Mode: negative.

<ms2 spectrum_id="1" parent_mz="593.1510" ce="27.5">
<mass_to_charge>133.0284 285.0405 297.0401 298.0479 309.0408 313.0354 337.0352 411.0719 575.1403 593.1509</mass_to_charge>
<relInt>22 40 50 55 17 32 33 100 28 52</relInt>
<ion>"" "C15H9O6-" "C16H9O6-" "C16H10O6-•" "C17H9O6-" "C16H9O7-" "" "C21H15O9-" "C27H27O14-" "C27H29O15- (precursor)"</ion>
</ms2>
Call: [M-H]- of C27H30O15; probably 2''-O-rhamnosylisoorietin, CC1OC(OC2C(c3c(O)cc4oc(-c5ccc(O)c(O)c5)cc(=O)c4c3O)OC(CO)C(O)C2O)C(O)C(O)C1O or a near isomer.

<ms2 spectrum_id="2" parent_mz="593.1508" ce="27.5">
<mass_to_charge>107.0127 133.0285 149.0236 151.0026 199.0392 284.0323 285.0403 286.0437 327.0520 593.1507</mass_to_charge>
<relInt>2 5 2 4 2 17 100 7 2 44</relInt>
<ion>"" "" "" "" "" "C15H8O6-•" "C15H9O6-" "" "" "C27H29O15- (precursor)"</ion>
</ms2>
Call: [M-H]- of C27H30O15; a weak lead is Veronicastroside, CC1OC(OC2C(Oc3cc(O)c4c(=O)cc(-c5ccc(O)c(O)c5)oc4c3)OC(CO)C(O)C2O)C(O)C(O)C1O or something close to it. Class: Flavonoids.
Possible structures for C27H30O15 [M-H]- (probability): Veronicastroside, CC1OC(OC2C(Oc3cc(O)c4c(=O)cc(-c5ccc(O)c(O)c5)oc4c3)OC(CO)C(O)C2O)C(O)C(O)C1O 0.59 | other 0.41

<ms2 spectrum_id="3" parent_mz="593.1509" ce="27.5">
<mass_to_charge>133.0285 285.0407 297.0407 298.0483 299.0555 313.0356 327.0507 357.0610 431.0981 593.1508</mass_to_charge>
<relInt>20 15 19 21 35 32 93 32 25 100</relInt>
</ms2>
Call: Composition C27H29O15-; not identified further.

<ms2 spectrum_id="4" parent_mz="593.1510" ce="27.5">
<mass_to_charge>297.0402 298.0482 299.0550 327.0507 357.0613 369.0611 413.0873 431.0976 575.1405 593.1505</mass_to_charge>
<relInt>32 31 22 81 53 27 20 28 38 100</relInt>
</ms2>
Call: Composition C27H29O15-; not identified further.

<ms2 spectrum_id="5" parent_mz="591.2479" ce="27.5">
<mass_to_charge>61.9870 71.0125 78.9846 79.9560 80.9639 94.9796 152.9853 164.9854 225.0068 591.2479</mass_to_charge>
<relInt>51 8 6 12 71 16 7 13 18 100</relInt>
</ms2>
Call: Ion formula probably C27H43O12S-.

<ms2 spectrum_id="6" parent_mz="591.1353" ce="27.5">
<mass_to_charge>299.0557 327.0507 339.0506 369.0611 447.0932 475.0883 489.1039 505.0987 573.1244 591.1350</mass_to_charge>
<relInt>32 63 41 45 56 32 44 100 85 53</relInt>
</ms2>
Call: Composition C27H27O15-; not identified further.

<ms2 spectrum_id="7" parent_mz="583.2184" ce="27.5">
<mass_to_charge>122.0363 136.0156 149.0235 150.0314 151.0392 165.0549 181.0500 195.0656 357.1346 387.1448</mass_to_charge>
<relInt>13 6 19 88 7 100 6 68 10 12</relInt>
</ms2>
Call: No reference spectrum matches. No confident formula. Fragments with one fitting formula: 150.0314 C6H4N3O2-, 122.0363 C5H4N3O-.

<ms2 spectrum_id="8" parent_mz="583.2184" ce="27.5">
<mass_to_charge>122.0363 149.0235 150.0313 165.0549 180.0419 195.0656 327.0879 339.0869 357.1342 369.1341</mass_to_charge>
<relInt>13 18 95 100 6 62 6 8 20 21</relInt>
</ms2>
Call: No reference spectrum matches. No confident formula. Fragments with one fitting formula: 150.0313 C6H4N3O2-, 122.0363 C5H4N3O-.

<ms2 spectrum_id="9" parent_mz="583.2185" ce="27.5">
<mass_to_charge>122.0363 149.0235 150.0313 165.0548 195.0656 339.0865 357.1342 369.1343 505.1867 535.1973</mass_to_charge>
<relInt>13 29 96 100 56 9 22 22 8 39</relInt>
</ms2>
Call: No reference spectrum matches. No confident formula. Fragments with one fitting formula: 150.0313 C6H4N3O2-, 122.0363 C5H4N3O-.

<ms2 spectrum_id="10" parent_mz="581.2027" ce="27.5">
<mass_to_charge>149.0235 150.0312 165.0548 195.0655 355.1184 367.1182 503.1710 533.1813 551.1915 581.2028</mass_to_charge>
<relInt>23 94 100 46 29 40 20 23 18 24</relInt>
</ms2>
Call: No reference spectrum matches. No confident formula. Fragments with one fitting formula: 150.0312 C6H4N3O2-.

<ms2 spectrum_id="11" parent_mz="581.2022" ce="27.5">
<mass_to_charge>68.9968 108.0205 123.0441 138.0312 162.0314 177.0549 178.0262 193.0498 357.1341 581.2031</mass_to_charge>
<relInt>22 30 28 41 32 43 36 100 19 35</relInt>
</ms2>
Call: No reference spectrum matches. No confident formula. Fragments with one fitting formula: 138.0312 C5H4N3O2-, 108.0205 C4H2N3O-.

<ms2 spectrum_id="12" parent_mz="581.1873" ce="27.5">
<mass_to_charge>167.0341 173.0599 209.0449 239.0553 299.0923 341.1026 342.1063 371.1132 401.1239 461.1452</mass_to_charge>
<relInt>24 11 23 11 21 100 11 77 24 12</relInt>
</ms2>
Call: [M-H]- of C27H34O14; best candidate, uncertain: O=C(CCc1ccccc1)c1c(O)c(C2OC(CO)C(O)C(O)C2O)c(O)c(C2OC(CO)C(O)C(O)C2O)c1O.

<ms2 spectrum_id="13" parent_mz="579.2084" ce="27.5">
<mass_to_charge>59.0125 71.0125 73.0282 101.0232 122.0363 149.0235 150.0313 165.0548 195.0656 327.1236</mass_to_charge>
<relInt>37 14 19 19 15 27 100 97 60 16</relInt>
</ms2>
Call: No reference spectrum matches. No confident formula. Fragments with one fitting formula: 150.0313 C6H4N3O2-, 122.0363 C5H4N3O-.

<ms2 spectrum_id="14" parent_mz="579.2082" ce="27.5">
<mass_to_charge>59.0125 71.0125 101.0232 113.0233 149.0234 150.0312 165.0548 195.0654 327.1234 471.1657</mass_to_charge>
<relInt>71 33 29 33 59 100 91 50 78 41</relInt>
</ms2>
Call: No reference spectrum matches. No confident formula. Fragments with one fitting formula: 150.0312 C6H4N3O2-.

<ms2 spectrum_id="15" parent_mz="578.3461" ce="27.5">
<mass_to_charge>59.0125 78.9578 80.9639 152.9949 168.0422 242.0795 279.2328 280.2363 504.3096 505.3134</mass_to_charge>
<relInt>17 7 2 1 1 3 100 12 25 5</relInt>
<ion>"" "" "" "" "" "" "C18H31O2-" "" "C25H47NO7P-" ""</ion>
</ms2>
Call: A weak lead: LPC 18:2, C26H50NO7P, [M+CH3COO]-.

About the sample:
Source given for the study: Passiflora edulis
Mass spectrometer: Q Exactive
Data set: Reference metabolome of Passiflora edulis, several tissues, redundant spectra removed
